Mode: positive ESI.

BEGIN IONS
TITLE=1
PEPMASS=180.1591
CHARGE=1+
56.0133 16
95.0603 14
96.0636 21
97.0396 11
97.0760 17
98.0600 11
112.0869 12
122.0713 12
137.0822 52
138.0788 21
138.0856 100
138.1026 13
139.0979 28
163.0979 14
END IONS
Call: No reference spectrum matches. No confident formula. Retention 0.9 min.

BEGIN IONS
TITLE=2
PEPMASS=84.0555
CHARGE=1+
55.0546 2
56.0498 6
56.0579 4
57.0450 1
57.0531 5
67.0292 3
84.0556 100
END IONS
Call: Likely formula C3H5N3 ([M+H]+, ion C3H6N3+). Retention 1.4 min.

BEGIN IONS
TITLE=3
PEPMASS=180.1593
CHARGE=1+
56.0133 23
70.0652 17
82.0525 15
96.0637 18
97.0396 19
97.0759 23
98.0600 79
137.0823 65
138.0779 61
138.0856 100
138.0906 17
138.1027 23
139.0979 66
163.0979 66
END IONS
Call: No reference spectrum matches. No confident formula. Retention 0.8 min.

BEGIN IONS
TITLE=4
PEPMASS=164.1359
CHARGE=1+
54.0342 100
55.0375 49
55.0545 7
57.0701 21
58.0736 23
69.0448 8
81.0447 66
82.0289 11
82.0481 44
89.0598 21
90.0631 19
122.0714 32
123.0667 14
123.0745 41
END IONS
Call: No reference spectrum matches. No confident formula. Retention 1.3 min.

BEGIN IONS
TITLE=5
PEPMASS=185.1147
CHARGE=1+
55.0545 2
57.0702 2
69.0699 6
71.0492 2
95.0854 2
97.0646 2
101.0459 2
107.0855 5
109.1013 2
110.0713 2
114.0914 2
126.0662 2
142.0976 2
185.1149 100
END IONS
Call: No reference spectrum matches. No confident formula. Low-mass fragments fit 142.0976 C6H12N3O+, 126.0662 C5H8N3O+, 114.0914 C6H12NO+, 110.0713 C5H8N3+, 57.0702 C4H9+. Retention 1.4 min.

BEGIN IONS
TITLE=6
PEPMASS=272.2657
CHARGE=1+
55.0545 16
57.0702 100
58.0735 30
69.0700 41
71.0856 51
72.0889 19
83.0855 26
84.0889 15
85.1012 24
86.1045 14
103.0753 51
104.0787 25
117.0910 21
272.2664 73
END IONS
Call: Likely formula C17H34O2 ([M+H]+, ion C17H35O2+). The selected precursor is its M+1 isotope peak. Retention 1.2 min.

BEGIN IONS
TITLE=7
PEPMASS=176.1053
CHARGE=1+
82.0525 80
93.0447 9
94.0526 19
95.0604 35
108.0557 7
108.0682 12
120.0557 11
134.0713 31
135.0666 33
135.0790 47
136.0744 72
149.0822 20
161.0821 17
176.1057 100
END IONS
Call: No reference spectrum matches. No confident formula. Low-mass fragments fit 161.0821 C8H9N4+, 149.0822 C7H9N4+, 135.0666 C6H7N4+, 134.0713 C7H8N3+, 120.0557 C6H6N3+, 108.0557 C5H6N3+. Retention 1.1 min.

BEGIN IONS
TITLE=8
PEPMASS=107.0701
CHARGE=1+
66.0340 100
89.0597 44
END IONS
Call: Ion formula probably C4H11O3+. Some main peaks are unassigned, so the spectrum may be mixed. Retention 1.1 min.

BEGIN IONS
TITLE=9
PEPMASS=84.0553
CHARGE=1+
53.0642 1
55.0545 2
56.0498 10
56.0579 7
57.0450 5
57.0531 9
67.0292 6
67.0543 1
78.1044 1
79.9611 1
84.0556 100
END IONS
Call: Likely formula C3H5N3 ([M+H]+, ion C3H6N3+). Retention 0.9 min.

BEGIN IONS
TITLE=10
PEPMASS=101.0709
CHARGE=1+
55.0546 9
56.0498 4 C3H6N+ loss of CH3NO
57.0702 26
59.0606 100 C2H7N2+ loss of C2H2O
60.0446 11 C2H6NO+ loss of C2H3N
101.0709 15 C4H9N2O+ precursor
END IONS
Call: Likely formula C4H8N2O ([M+H]+, ion C4H9N2O+). The spectrum may be mixed. Retention 1.4 min.

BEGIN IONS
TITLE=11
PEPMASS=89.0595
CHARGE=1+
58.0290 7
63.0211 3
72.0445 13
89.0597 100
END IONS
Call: Composition C4H9O2+; not identified further. Another ion of the same compound would help confirm this. Retention 1.3 min.

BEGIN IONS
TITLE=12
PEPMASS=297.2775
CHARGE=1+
57.0702 64 C4H9+
69.0700 100 C5H9+
71.0856 48 C5H11+
81.0699 61 C6H9+
83.0855 89 C6H11+
95.0856 66 C7H11+
97.0648 34 C6H9O+
97.1012 82 C7H13+
107.0856 42 C8H11+
109.1012 43 C8H13+
111.1169 39 C8H15+
121.1012 72 C9H13+
135.1169 71 C10H15+
149.1326 45 C11H17+
END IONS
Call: A weak lead: FA 18:1 methyl ester, C19H36O2, [M+H]+. Retention 0.8 min.

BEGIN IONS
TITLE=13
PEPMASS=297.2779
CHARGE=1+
57.0702 63 C4H9+
69.0699 100 C5H9+
71.0855 47 C5H11+
81.0698 71 C6H9+
83.0855 89 C6H11+
93.0698 32 C7H9+
95.0855 66 C7H11+
97.1011 75 C7H13+
107.0857 30 C8H11+
109.1011 39 C8H13+
111.0804 33 C7H11O+
121.1012 73 C9H13+
135.1168 64 C10H15+
149.1325 38 C11H17+
END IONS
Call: A weak lead: FA 18:1 methyl ester, C19H36O2, [M+H]+. Retention 1.4 min.

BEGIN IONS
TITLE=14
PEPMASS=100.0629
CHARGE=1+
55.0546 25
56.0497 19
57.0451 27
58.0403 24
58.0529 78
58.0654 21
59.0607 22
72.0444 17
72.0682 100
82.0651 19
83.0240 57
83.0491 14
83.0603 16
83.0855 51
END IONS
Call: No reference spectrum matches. No confident formula. Precursor loses CO to 72.0682, C2H2O to 58.0529. Low-mass fragments fit 83.0603 C4H7N2+, 72.0444 C3H6NO+, 59.0607 C2H7N2+, 58.0654 C3H8N+, 57.0451 C2H5N2+, 56.0497 C3H6N+, 55.0546 C4H7+. Retention 0.8 min.

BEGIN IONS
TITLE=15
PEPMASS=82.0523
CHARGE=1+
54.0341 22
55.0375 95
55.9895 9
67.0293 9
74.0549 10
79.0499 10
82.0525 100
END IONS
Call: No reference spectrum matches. No confident formula. Low-mass fragments fit 67.0293 C3H3N2+, 54.0341 C3H4N+. Retention 1.3 min.

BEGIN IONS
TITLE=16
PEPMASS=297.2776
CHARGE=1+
57.0702 67 C4H9+
69.0699 100 C5H9+
71.0855 54 C5H11+
81.0699 65 C6H9+
83.0855 100 C6H11+
93.0698 33 C7H9+
95.0855 65 C7H11+
97.1012 73 C7H13+
107.0855 44 C8H11+
109.1011 42 C8H13+
111.1168 36 C8H15+
121.1012 69 C9H13+
135.1168 70 C10H15+
149.1325 49 C11H17+
END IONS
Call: A weak lead: FA 18:1 methyl ester, C19H36O2, [M+H]+. Retention 1.3 min.

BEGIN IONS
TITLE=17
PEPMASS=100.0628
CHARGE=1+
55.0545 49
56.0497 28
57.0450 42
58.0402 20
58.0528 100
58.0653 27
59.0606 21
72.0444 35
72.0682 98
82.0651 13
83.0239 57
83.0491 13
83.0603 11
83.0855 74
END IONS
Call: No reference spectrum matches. No confident formula. Precursor loses CO to 72.0682, C2H2O to 58.0528. Low-mass fragments fit 83.0603 C4H7N2+, 72.0444 C3H6NO+, 59.0606 C2H7N2+, 58.0653 C3H8N+, 57.0450 C2H5N2+, 56.0497 C3H6N+, 55.0545 C4H7+. Retention 1.3 min.

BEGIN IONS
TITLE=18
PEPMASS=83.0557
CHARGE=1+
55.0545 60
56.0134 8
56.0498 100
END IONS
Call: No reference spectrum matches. No confident formula. The spectrum may be mixed. Retention 1.3 min.

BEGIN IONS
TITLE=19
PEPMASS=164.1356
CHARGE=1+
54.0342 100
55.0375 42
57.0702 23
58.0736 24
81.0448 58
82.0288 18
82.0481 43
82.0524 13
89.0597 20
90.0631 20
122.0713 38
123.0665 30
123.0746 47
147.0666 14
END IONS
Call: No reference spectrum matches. No confident formula. Retention 0.9 min.

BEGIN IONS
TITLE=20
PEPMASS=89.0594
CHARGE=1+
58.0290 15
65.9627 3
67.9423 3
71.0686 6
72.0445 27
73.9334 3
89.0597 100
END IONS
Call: Composition C4H9O2+; not identified further. Another ion of the same compound would help confirm this. Retention 0.9 min.

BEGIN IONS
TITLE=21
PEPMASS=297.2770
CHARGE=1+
57.0701 67 C4H9+
69.0699 100 C5H9+
71.0855 44 C5H11+
81.0698 61 C6H9+
83.0855 92 C6H11+
93.0698 34 C7H9+
95.0855 66 C7H11+
97.1012 80 C7H13+
107.0855 40 C8H11+
109.1012 39 C8H13+
111.1168 39 C8H15+
121.1011 68 C9H13+
135.1168 65 C10H15+
149.1324 42 C11H17+
END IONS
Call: A weak lead: FA 18:1 methyl ester, C19H36O2, [M+H]+. Retention 0.9 min.

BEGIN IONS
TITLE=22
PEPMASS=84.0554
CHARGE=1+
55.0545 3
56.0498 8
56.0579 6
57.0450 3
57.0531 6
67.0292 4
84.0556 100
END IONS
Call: Likely formula C3H5N3 ([M+H]+, ion C3H6N3+). Retention 1.3 min.

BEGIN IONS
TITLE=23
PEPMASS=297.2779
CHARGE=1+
57.0702 69 C4H9+
69.0700 100 C5H9+
71.0856 47 C5H11+
81.0699 60 C6H9+
83.0855 93 C6H11+
95.0855 69 C7H11+
97.0648 33 C6H9O+
97.1012 89 C7H13+
107.0855 45 C8H11+
109.1012 41 C8H13+
111.1168 41 C8H15+
121.1012 68 C9H13+
135.1168 69 C10H15+
149.1325 48 C11H17+
END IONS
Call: A weak lead: FA 18:1 methyl ester, C19H36O2, [M+H]+. Retention 1.0 min.

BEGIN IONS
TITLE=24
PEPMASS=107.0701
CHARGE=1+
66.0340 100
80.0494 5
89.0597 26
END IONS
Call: Composition C4H11O3+; not identified further. Some main peaks are unassigned, so the spectrum may be mixed. Retention 1.0 min.

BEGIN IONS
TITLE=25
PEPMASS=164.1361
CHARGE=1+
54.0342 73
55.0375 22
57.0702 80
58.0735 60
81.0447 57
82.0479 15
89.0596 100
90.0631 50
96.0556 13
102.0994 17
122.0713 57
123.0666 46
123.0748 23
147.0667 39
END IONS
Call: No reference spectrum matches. No confident formula. Retention 1.4 min.

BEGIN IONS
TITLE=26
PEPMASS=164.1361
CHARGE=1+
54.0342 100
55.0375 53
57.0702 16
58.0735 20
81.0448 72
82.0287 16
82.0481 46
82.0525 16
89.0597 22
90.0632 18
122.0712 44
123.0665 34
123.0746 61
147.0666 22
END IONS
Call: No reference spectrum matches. No confident formula. Retention 1.0 min.

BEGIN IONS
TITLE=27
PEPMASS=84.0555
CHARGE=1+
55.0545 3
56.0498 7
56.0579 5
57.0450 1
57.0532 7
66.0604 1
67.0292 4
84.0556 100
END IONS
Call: Likely formula C3H5N3 ([M+H]+, ion C3H6N3+). Retention 0.8 min.

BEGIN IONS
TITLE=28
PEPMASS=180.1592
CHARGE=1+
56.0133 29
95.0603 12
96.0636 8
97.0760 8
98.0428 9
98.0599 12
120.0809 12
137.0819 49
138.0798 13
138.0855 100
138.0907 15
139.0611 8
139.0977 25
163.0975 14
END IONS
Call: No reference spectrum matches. No confident formula. Retention 1.1 min.

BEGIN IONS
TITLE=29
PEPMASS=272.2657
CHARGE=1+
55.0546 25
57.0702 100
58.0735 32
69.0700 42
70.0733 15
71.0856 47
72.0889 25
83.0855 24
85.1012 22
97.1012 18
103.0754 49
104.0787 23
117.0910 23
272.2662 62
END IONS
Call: Likely formula C17H34O2 ([M+H]+, ion C17H35O2+). Class: Fatty Acyls. The selected precursor is its M+1 isotope peak. Retention 1.0 min.

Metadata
Instrument: Thermo Exactive Plus Orbitrap
Run details: run type: blank; method: HILIC, positive mode
Data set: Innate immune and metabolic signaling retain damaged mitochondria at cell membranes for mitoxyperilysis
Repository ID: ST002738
